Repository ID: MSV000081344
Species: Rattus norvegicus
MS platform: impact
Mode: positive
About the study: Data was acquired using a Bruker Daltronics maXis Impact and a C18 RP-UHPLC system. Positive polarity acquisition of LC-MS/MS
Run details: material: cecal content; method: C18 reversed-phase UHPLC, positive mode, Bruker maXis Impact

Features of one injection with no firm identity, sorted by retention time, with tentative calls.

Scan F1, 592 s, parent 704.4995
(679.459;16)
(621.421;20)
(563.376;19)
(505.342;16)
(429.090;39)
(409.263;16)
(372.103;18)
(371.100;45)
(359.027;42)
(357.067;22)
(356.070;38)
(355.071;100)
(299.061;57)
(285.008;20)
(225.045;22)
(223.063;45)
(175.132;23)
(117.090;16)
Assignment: Likely siloxane background ion. (p = 0.95)

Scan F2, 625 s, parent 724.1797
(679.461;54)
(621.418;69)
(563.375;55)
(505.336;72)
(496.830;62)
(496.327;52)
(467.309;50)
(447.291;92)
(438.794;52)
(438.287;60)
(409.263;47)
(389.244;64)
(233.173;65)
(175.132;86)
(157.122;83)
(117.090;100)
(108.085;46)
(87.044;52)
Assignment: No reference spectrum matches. Formula: undetermined. Fragments with one fitting formula: 157.122 C9H17O2+, 87.044 C4H7O2+.

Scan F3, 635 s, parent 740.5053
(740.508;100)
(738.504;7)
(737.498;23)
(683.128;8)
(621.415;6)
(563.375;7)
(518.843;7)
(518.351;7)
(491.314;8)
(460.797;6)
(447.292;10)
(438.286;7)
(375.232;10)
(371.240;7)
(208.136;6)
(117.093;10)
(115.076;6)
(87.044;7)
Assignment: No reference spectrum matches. Formula: undetermined. Fragments with one fitting formula: 115.076 C6H11O2+, 87.044 C4H7O2+.

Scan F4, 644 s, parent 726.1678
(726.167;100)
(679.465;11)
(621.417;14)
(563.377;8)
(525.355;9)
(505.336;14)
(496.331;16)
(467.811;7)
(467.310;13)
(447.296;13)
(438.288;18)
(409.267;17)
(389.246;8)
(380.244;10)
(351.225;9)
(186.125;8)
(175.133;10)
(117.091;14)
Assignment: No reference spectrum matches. Formula: undetermined. Fragments with one fitting formula: 117.091 C6H13O2+.

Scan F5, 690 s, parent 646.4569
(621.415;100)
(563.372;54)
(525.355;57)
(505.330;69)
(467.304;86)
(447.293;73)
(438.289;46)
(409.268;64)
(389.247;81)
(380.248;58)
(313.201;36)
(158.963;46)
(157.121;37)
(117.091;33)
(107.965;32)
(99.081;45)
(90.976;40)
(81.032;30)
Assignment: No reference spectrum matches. Formula: undetermined. Fragments with one fitting formula: 117.091 C6H13O2+, 99.081 C6H11O+.
